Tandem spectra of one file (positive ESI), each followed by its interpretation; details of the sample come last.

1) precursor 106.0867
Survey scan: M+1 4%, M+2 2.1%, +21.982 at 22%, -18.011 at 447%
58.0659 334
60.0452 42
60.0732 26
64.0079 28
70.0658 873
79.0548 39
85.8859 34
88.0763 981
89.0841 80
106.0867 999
[M+H]+ of C4H11NO2; best candidate, uncertain: Diethanolamine, OCCNCCO. It comes off at 896 s. Collision energy 30.
Possible structures for C4H11NO2 [M+H]+ (probability): Diethanolamine, OCCNCCO, p=62%; other, p=38%
Fragment ions: 58.0659 = C3H8N+ loss of CH4O2; 60.0452 = C2H6NO+ loss of C2H6O; 70.0658 = C4H8N+ loss of 2 H2O; 88.0763 = C4H10NO+ loss of H2O; 106.0867 = precursor

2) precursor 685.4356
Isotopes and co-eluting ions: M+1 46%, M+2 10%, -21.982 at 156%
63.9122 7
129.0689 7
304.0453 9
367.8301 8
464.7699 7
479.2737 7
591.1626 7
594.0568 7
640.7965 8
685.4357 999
Ion formula C42H63NaO4P+; adduct and structure open. This ion alone may not settle the call. It comes off at 884 s. Collision energy 30.

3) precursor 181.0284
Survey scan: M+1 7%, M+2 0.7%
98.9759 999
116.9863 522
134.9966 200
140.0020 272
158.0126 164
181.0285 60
Reads as calcium adduct ion (CaC6H9N2O2+). It comes off at 901 s. Collision energy 30.

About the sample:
Species: Mus musculus
MS platform: Thermo Q Exactive HF-X Orbitrap
Run details: treatment: fed (control); extract: acetonitrile/methanol/water 4/4/2; genotype: wild type; material: Liver; method: HILIC positive mode
Dataset: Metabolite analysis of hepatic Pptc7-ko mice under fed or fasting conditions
